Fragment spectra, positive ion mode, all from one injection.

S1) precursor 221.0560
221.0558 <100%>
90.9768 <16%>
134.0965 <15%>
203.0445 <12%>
Tentative composition C10H9N2O4+. This scan alone may not settle the call. RT 1.4 min.

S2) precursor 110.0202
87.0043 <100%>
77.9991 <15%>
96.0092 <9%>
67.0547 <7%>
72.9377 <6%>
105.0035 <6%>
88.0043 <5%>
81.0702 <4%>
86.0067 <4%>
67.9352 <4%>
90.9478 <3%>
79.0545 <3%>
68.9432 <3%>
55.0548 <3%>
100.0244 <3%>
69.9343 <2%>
Probably not a sample metabolite as such: magnesium adduct ion, MgC2H4N3O+. This scan alone may not settle the call. RT 1.7 min.

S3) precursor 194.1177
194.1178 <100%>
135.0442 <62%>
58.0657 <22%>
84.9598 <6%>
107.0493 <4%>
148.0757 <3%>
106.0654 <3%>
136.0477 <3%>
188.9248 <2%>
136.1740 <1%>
Tentatively (4-carboxyphenyl)methyl-trimethylazanium, C[N+](C)(C)Cc1ccc(C(=O)O)cc1 (C11H16NO2, [M]+). RT 2.1 min.
Peak formulas, by exact mass: 58.0657 = C3H8N+; 106.0654 = C7H8N+ loss of C4H8O2; 107.0493 = C7H7O+ loss of C4H9NO; 135.0442 = C8H7O2+ loss of C3H9N; 148.0757 = C9H10NO+ loss of C2H6O; 194.1178 = C11H16NO2+ (precursor)
Chance of each structure for C11H16NO2 [M]+: 0.57 (4-carboxyphenyl)methyl-trimethylazanium, C[N+](C)(C)Cc1ccc(C(=O)O)cc1; 0.06 (3-carboxyphenyl)methyl-trimethylazanium, C[N+](C)(C)Cc1cccc(C(=O)O)c1; 0.37 other

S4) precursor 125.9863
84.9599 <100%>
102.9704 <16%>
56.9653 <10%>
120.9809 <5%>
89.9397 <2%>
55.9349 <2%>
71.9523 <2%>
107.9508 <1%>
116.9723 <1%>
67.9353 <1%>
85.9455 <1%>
Probably not a sample metabolite as such: calcium adduct ion, CaC3H4NO2+. RT 1.3 min.

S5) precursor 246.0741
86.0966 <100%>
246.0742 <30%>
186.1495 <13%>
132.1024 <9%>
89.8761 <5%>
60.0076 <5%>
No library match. Candidate ion formulas, none certain: C6H17NO7P+, score 0.45. By mass alone: 132.1024 C6H14NO2+, 86.0966 C5H12N+. Often a marker: 86.0966 (leucine or isoleucine immonium); isomers are possible. RT 1.9 min.

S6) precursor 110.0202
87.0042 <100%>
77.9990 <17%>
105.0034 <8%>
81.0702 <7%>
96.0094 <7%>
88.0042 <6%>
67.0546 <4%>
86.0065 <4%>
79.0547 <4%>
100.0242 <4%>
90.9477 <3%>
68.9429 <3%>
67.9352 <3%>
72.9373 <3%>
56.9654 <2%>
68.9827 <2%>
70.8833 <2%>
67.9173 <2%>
Probably not a sample metabolite as such: magnesium adduct ion, MgC2H4N3O+. This scan alone may not settle the call. RT 1.2 min.

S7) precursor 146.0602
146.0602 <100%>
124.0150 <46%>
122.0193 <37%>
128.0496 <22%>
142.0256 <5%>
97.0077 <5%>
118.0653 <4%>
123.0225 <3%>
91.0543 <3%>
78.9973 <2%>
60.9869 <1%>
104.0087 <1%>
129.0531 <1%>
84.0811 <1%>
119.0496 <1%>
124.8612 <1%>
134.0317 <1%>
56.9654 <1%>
Composition C9H8NO+; not identified further. RT 2.0 min.

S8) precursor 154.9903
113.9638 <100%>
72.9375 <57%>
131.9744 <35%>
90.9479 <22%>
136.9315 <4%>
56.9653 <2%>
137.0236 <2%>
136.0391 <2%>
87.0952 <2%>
Reads as inorganic or metal-containing ion. RT 1.9 min.

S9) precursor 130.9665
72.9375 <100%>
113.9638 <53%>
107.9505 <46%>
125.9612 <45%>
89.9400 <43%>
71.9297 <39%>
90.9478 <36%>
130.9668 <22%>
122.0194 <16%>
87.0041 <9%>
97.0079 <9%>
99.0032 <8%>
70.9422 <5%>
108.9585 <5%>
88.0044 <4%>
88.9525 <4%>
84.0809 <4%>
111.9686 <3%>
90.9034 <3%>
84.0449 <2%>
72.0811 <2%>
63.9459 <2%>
Reads as inorganic or metal-containing ion. RT 1.6 min.

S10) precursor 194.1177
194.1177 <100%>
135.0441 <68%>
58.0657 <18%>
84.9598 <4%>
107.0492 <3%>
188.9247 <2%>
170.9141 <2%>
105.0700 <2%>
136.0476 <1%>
Tentatively (4-carboxyphenyl)methyl-trimethylazanium, C[N+](C)(C)Cc1ccc(C(=O)O)cc1 (C11H16NO2, [M]+). RT 1.6 min.
Peak formulas, by exact mass: 58.0657 = C3H8N+; 107.0492 = C7H7O+ loss of C4H9NO; 135.0441 = C8H7O2+ loss of C3H9N; 194.1177 = C11H16NO2+ (precursor)
Chance of each structure for C11H16NO2 [M]+: 0.57 (4-carboxyphenyl)methyl-trimethylazanium, C[N+](C)(C)Cc1ccc(C(=O)O)cc1; 0.06 (3-carboxyphenyl)methyl-trimethylazanium, C[N+](C)(C)Cc1cccc(C(=O)O)c1; 0.37 other

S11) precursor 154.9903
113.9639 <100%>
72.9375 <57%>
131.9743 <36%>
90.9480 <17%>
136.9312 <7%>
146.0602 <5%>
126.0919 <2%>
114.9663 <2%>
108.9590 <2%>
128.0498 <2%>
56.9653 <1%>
Reads as inorganic or metal-containing ion. RT 1.3 min.

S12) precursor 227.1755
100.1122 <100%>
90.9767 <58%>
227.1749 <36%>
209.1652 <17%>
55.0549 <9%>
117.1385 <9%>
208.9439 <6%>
Tentatively 1,8-diazacyclotetradecane-2,7-dione, O=C1CCCCC(=O)NCCCCCCN1 (C12H22N2O2, [M+H]+). RT 1.2 min.
Peak formulas, by exact mass: 55.0549 = C4H7+; 100.1122 = C6H14N+; 117.1385 = C6H17N2+; 209.1652 = C12H21N2O+ loss of H2O; 227.1749 = C12H23N2O2+ (precursor)
Chance of each structure for C12H22N2O2 [M+H]+: 0.64 1,8-diazacyclotetradecane-2,7-dione, O=C1CCCCC(=O)NCCCCCCN1; 0.36 other

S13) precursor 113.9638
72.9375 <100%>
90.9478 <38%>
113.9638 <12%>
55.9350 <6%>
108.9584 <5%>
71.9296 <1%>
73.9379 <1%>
Reads as inorganic or metal-containing ion. RT 1.7 min.

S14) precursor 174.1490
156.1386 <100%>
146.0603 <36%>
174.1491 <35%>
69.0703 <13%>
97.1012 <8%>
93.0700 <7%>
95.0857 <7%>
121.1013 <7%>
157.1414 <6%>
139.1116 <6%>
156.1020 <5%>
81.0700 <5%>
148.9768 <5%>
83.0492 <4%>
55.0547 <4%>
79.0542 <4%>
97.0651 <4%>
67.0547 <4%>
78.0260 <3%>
Tentatively 9-aminononanoic acid, NCCCCCCCCC(=O)O (C9H19NO2, [M+H]+). RT 1.8 min.
Peak formulas, by exact mass: 55.0547 = C4H7+; 67.0547 = C5H7+; 69.0703 = C5H9+; 79.0542 = C6H7+ loss of C3H13NO2; 81.0700 = C6H9+ loss of C3H11NO2; 83.0492 = C5H7O+ loss of C4H13NO; 93.0700 = C7H9+ loss of C2H11NO2; 95.0857 = C7H11+ loss of C2H9NO2; 97.0651 = C6H9O+ loss of C3H11NO; 97.1012 = C7H13+ loss of C2H7NO2; 121.1013 = C9H13+ loss of 2 H2O + NH3; 139.1116 = C9H15O+ loss of H2O + NH3; 156.1386 = C9H18NO+ loss of H2O; 174.1491 = C9H20NO2+ (precursor)
Chance of each structure for C9H19NO2 [M+H]+: 0.65 9-aminononanoic acid, NCCCCCCCCC(=O)O; 0.35 other

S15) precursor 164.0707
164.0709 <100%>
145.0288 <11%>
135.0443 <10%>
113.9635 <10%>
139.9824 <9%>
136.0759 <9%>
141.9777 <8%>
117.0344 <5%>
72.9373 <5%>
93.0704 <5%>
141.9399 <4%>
Tentative composition C9H10NO2+. This scan alone may not settle the call. RT 1.9 min.

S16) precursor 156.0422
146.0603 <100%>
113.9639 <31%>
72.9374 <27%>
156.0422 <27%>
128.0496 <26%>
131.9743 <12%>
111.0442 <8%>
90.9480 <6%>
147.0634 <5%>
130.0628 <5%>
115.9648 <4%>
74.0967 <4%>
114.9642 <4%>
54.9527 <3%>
Composition C8H7NNaO+; not identified further. This ion alone may not settle the call. Much of the strong signal is not assigned to this ion. RT 1.2 min.

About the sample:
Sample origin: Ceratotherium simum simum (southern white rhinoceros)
Mass spectrometer: Q Exactive
This injection: extract: methanol-water (1:1); material: feces; sex: female; setting: zoo; health: healthy; method: C18 reverse phase, positive ESI, Q Exactive; latitude and longitude as deposited: 32.88 N, 117.23 W
Project: SD Zoo - Rhino fecal samples 2019
Tags: Rhino, fecal
